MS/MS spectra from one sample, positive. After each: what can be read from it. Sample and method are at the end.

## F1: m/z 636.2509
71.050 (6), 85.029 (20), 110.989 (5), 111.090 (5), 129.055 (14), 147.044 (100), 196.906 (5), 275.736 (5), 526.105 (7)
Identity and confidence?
Best ion formula, uncertain: C27H42NO16+. (p = 0.73). It comes off at 3.6 min.
Peak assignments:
  m/z 71.050 C4H7O+
  m/z 85.029 C4H5O2+
  m/z 129.055 C6H9O3+
  m/z 147.044 C9H7O2+

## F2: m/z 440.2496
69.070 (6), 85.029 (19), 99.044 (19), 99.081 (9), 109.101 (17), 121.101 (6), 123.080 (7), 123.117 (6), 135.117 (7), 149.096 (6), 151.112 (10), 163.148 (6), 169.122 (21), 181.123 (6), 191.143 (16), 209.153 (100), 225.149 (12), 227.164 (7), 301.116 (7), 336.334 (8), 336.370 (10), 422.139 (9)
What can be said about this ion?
Best ion formula, uncertain: C19H38NO10+. This ion alone may not settle the call. (p = 0.85). It comes off at 3.7 min.
Peak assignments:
  m/z 69.070 C5H9+
  m/z 85.029 C4H5O2+
  m/z 99.044 C5H7O2+
  m/z 99.081 C6H11O+
  m/z 109.101 C8H13+
  m/z 121.101 C9H13+
  m/z 123.080 C8H11O+
  m/z 123.117 C9H15+
  m/z 135.117 C10H15+
  m/z 149.096 C10H13O+
  m/z 151.112 C10H15O+
  m/z 163.148 C12H19+
  m/z 169.122 C10H17O2+
  m/z 181.123 C11H17O2+
  m/z 191.143 C13H19O+
  m/z 209.153 C13H21O2+
  m/z 225.149 C13H21O3+
  m/z 227.164 C13H23O3+

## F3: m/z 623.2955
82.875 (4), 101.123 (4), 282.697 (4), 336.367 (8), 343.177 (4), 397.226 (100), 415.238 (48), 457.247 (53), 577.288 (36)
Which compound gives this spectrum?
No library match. Candidate ion formulas, none certain: C34H43N2O9+, score 0.36. Mass differences fit CH2O2 to 577.288. It comes off at 3.8 min.

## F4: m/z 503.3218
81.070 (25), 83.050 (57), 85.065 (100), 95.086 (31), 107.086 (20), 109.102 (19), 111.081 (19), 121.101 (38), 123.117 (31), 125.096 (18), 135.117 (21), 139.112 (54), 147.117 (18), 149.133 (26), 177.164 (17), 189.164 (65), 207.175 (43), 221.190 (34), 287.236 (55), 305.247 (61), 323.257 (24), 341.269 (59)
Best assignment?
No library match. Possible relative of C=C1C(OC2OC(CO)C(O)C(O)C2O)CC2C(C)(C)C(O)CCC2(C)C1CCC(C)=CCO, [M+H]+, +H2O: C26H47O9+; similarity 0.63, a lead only. Candidate ion formulas, none certain: C26H47O9+, score 0.79. Top candidate: [M+H]+ of C26H46O9. If C26H47O9+: fragment formulas: 341.269 C20H37O4+, 323.257 C20H35O3+, 305.247 C20H33O2+, 221.190 C15H25O+, 207.175 C14H23O+, 189.164 C14H21+, 177.164 C13H21+, 149.133 C11H17+, 147.117 C11H15+, 139.112 C9H15O+, 135.117 C10H15+, 125.096 C8H13O+, 123.117 C9H15+, 121.101 C9H13+, 111.081 C7H11O+, 109.102 C8H13+, 107.086 C8H11+, 95.086 C7H11+, 85.065 C5H9O+, 83.050 C5H7O+, 81.070 C6H9+. Mass differences fit C6H10O5 to 341.269, C6H12O6 to 323.257. It comes off at 3.8 min.

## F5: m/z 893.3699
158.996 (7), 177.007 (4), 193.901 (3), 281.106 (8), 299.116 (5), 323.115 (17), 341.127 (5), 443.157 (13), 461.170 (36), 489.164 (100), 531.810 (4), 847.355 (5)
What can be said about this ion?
Best ion formula, uncertain: C40H61O22+. This ion alone may not settle the call. (p = 0.67). It comes off at 3.8 min.
Peak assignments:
  m/z 443.157 C20H27O11+
  m/z 489.164 C39H21+

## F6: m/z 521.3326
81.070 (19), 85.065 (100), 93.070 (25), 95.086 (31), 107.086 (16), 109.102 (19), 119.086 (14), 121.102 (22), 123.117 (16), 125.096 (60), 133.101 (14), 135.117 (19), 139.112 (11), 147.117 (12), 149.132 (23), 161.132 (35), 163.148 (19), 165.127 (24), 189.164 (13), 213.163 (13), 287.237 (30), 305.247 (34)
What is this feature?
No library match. Candidate ion formulas, none certain: C27H45N4O6+, score 0.13. By mass alone: 163.148 C12H19+, 161.132 C12H17+, 149.132 C11H17+, 147.117 C11H15+, 135.117 C10H15+, 133.101 C10H13+, 125.096 C8H13O+, 123.117 C9H15+, 121.102 C9H13+, 119.086 C9H11+, 109.102 C8H13+, 107.086 C8H11+, 95.086 C7H11+, 93.070 C7H9+, 85.065 C5H9O+, 81.070 C6H9+. It comes off at 3.9 min.

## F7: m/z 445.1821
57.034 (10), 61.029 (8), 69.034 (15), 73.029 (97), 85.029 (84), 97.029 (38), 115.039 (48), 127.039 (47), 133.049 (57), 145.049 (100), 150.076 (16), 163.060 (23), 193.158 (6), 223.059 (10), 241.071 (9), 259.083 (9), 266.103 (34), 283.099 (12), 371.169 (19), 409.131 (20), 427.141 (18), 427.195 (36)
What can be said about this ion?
Tentatively Vicianin, N#CC(OC1OC(COC2OCC(O)C(O)C2O)C(O)C(O)C1O)c1ccccc1 or a related isomer (C19H25NO10, [M+NH4]+). (p = 0.50). It comes off at 4.0 min.
Peak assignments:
  m/z 57.034 C3H5O+
  m/z 61.029 C2H5O2+
  m/z 69.034 C4H5O+
  m/z 73.029 C3H5O2+
  m/z 85.029 C4H5O2+
  m/z 97.029 C5H5O2+
  m/z 115.039 C5H7O3+
  m/z 127.039 C6H7O3+
  m/z 133.049 C5H9O4+
  m/z 145.049 C6H9O4+
  m/z 150.076 C5H12NO4+
  m/z 163.060 C6H11O5+
  m/z 193.158 C13H21O+
  m/z 223.059 C11H11O5+
  m/z 241.071 C11H13O6+
  m/z 266.103 C13H16NO5+
  m/z 371.169 C18H27O8+ loss of CH2N2O2
Ranked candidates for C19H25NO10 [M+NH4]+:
  Vicianin, N#CC(OC1OC(COC2OCC(O)C(O)C2O)C(O)C(O)C1O)c1ccccc1, p=0.38
  N#CCc1ccc(OC2OC(COC3OCC(O)C(O)C3O)C(O)C(O)C2O)cc1 (in silico), p=0.04
  other, p=0.58

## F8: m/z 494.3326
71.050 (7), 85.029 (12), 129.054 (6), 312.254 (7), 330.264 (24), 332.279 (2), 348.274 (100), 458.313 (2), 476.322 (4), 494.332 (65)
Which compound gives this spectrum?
C24H48NO9+; most likely C24H47NO9 as [M+H]+. No structure assigned. This scan alone may not settle the call. (p = 0.81). It comes off at 4.0 min.
Peak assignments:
  m/z 71.050 C4H7O+
  m/z 85.029 C4H5O2+
  m/z 129.054 C6H9O3+
  m/z 312.254 C18H34NO3+
  m/z 330.264 C18H36NO4+
  m/z 348.274 C18H38NO5+
  m/z 494.332 C24H48NO9+ precursor

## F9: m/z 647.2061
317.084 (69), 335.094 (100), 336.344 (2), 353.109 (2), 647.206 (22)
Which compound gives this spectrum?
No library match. Candidate ion formulas, none certain: C23H40N2O17P+, score 0.10. It comes off at 4.2 min.

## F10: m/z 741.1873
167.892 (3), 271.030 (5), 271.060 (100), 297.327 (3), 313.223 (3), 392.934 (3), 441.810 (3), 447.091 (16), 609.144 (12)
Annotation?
Best ion formula, uncertain: C32H37O20+. (p = 0.89). It comes off at 4.3 min.
Peak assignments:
  m/z 271.030 C7H11O11+
  m/z 271.060 C15H11O5+
  m/z 447.091 C21H19O11+
  m/z 609.144 C27H29O16+

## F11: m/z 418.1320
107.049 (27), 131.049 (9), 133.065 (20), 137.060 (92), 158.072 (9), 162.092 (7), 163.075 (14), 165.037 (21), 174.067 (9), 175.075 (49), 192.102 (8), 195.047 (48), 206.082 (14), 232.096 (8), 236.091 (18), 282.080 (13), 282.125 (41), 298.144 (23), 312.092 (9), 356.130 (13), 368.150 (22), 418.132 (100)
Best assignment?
Best ion formula, uncertain: C21H24NO6S+. (p = 0.60). It comes off at 4.4 min.
Peak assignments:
  m/z 107.049 C7H7O+
  m/z 131.049 C9H7O+
  m/z 133.065 C9H9O+
  m/z 137.060 C8H9O2+
  m/z 162.092 C10H12NO+
  m/z 163.075 C10H11O2+
  m/z 165.037 C9H9OS+
  m/z 174.067 C11H10O2+•
  m/z 175.075 C11H11O2+
  m/z 192.102 C11H14NO2+
  m/z 195.047 C10H11O2S+
  m/z 206.082 C11H12NO3+
  m/z 232.096 C13H14NO3+
  m/z 236.091 C12H14NO4+
  m/z 282.080 C13H16NO4S+
  m/z 282.125 C18H18O3+•
  m/z 298.144 C18H20NO3+
  m/z 312.092 C14H18NO5S+
  m/z 356.130 C20H22NO3S+ loss of CH2O3
  m/z 368.150 C21H22NO5+ loss of H2OS
  m/z 418.132 C21H24NO6S+ precursor

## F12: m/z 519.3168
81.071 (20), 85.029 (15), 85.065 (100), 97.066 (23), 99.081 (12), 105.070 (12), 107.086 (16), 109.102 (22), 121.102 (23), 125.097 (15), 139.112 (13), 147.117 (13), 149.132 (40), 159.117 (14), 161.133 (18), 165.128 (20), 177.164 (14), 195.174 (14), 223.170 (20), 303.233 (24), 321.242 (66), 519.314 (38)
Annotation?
Best ion formula, uncertain: C26H47O10+. (p = 0.58). It comes off at 4.4 min.
Peak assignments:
  m/z 81.071 C6H9+
  m/z 85.029 C4H5O2+
  m/z 85.065 C5H9O+
  m/z 97.066 C6H9O+
  m/z 99.081 C6H11O+
  m/z 105.070 C8H9+
  m/z 107.086 C8H11+
  m/z 109.102 C8H13+
  m/z 121.102 C9H13+
  m/z 125.097 C8H13O+
  m/z 139.112 C9H15O+
  m/z 147.117 C11H15+
  m/z 149.132 C11H17+
  m/z 159.117 C12H15+
  m/z 161.133 C12H17+
  m/z 165.128 C11H17O+
  m/z 177.164 C13H21+
  m/z 195.174 C13H23O+
  m/z 223.170 C14H23O2+
  m/z 321.242 C20H33O3+
  m/z 519.314 C26H47O10+ precursor

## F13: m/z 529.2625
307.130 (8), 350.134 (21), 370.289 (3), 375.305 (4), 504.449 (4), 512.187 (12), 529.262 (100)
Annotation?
Best ion formula, uncertain: C26H41O11+. This scan alone may not settle the call. It comes off at 4.4 min.

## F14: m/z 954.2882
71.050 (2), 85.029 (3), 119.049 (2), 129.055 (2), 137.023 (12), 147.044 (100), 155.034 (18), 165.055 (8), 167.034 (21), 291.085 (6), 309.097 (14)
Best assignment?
C42H52NO24+; most likely C42H48O24 as [M+NH4]+. No structure assigned. (p = 0.75). It comes off at 4.5 min.
Peak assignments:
  m/z 137.023 C7H5O3+
  m/z 147.044 C9H7O2+
  m/z 155.034 C7H7O4+
  m/z 165.055 C9H9O3+
  m/z 167.034 C8H7O4+
  m/z 291.085 C15H15O6+
  m/z 309.097 C15H17O7+

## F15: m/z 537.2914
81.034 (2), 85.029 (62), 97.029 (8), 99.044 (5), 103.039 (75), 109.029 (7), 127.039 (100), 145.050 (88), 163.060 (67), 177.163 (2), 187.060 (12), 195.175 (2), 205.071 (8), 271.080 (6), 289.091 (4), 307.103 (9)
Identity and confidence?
C25H45O12+; most likely C25H44O12 as [M+H]+. No structure assigned. (p = 0.87). It comes off at 4.5 min.
Peak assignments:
  m/z 85.029 C4H5O2+
  m/z 97.029 C5H5O2+
  m/z 99.044 C5H7O2+
  m/z 103.039 C4H7O3+
  m/z 109.029 C6H5O2+
  m/z 127.039 C6H7O3+
  m/z 145.050 C6H9O4+
  m/z 163.060 C6H11O5+
  m/z 187.060 C8H11O5+
  m/z 205.071 C8H13O6+
  m/z 271.080 C12H15O7+
  m/z 289.091 C12H17O8+
  m/z 307.103 C12H19O9+

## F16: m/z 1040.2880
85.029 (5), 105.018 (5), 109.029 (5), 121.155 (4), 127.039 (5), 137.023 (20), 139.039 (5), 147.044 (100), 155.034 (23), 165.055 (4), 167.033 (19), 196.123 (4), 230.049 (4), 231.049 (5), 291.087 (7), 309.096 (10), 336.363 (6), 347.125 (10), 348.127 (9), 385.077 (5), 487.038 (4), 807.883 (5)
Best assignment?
Best ion formula, uncertain: C45H54NO27+. Class: Flavonoids. (p = 0.73). It comes off at 4.6 min.
Peak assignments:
  m/z 85.029 C4H5O2+
  m/z 105.018 C3H5O4+
  m/z 109.029 C6H5O2+
  m/z 127.039 C6H7O3+
  m/z 137.023 C7H5O3+
  m/z 139.039 C7H7O3+
  m/z 147.044 C9H7O2+
  m/z 155.034 C7H7O4+
  m/z 165.055 C9H9O3+
  m/z 167.033 C8H7O4+
  m/z 231.049 C9H11O7+
  m/z 291.087 C15H15O6+
  m/z 309.096 C15H17O7+
  m/z 385.077 C16H17O11+

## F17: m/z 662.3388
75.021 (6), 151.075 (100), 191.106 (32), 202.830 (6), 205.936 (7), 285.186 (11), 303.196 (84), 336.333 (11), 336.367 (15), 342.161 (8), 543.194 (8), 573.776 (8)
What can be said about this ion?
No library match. Candidate ion formulas, none certain: C31H52NO14+, score 0.35. It comes off at 4.6 min.

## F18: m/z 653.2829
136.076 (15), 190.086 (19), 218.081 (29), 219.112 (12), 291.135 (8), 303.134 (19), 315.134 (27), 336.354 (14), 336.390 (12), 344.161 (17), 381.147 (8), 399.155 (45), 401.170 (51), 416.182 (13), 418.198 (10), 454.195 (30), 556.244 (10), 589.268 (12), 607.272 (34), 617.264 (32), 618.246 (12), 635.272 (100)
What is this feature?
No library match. Candidate ion formulas, none certain: C36H40F3N2O6+, score 0.88; C36H42N2NaO8+, score 0.11. Top candidate: [M+H]+ of C36H39F3N2O6. If C36H40F3N2O6+: peaks explained: 635.272 C36H38F3N2O5+, 618.246 C36H35F3NO5+, 617.264 C36H36F3N2O4+, 589.268 C35H36F3N2O3+, 556.244 C35H33F3NO2+, 344.161 C21H21F3N+, 219.112 C12H15N2O2+, 218.081 C12H12NO3+, 190.086 C11H12NO2+, 136.076 C8H10NO+. Mass differences fit H2O to 635.272, H2O + NH3 to 618.246, 2 H2O to 617.264, CH2O2 + H2O to 589.268. It comes off at 4.7 min.

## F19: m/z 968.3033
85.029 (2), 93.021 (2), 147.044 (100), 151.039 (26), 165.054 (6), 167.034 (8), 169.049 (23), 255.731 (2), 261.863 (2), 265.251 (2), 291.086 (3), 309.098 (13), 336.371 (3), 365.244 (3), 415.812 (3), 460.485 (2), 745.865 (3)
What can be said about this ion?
C43H54NO24+; most likely C43H50O24 as [M+NH4]+. No structure assigned. (p = 0.79). It comes off at 4.8 min.
Peak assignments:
  m/z 147.044 C9H7O2+
  m/z 151.039 C8H7O3+
  m/z 165.054 C9H9O3+
  m/z 167.034 C8H7O4+
  m/z 169.049 C8H9O4+
  m/z 309.098 C15H17O7+

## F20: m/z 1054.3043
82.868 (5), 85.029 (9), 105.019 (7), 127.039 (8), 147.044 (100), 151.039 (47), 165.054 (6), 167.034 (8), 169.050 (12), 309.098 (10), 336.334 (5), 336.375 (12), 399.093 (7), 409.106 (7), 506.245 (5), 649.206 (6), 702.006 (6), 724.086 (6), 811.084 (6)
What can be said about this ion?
Best ion formula, uncertain: C46H56NO27+. (p = 0.53). It comes off at 4.9 min.
Peak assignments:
  m/z 85.029 C4H5O2+
  m/z 105.019 C3H5O4+
  m/z 127.039 C6H7O3+
  m/z 147.044 C9H7O2+
  m/z 151.039 C8H7O3+
  m/z 167.034 C8H7O4+
  m/z 169.050 C8H9O4+
  m/z 309.098 C15H17O7+
  m/z 399.093 C17H19O11+
  m/z 409.106 C26H17O5+
  m/z 506.245 C19H40NO14+
  m/z 649.206 C20H41O23+
  m/z 702.006 C24H16NO24+
  m/z 724.086 C25H26NO24+
  m/z 811.084 C32H27O25+

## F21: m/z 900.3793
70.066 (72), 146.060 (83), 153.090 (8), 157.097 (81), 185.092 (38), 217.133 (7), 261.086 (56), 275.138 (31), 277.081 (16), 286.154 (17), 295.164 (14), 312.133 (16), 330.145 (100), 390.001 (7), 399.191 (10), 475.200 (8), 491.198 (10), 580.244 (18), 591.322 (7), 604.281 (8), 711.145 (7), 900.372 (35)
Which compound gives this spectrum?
C45H54N7O13+; most likely C45H53N7O13 as [M+H]+. No structure assigned. (p = 0.75). It comes off at 5.0 min.
Peak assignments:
  m/z 70.066 C4H8N+
  m/z 146.060 C9H8NO+
  m/z 157.097 C7H13N2O2+
  m/z 185.092 C8H13N2O3+
  m/z 330.145 C17H20N3O4+
  m/z 900.372 C45H54N7O13+ precursor

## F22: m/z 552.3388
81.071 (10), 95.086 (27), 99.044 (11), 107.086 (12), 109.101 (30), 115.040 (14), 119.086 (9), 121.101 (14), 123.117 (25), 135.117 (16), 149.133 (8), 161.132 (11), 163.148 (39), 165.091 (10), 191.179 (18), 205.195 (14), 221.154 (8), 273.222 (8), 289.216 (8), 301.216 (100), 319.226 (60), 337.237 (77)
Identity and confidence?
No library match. Formula: undetermined. By mass alone: 163.148 C12H19+, 161.132 C12H17+, 149.133 C11H17+, 135.117 C10H15+, 123.117 C9H15+, 121.101 C9H13+, 119.086 C9H11+, 115.040 C5H7O3+, 109.101 C8H13+, 107.086 C8H11+, 99.044 C5H7O2+, 95.086 C7H11+, 81.071 C6H9+. It comes off at 5.1 min.

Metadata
Species: Drimia
Acquired on: Orbitrap Fusion
Setting: botanical garden, adult live plants
Material: leaf
Project: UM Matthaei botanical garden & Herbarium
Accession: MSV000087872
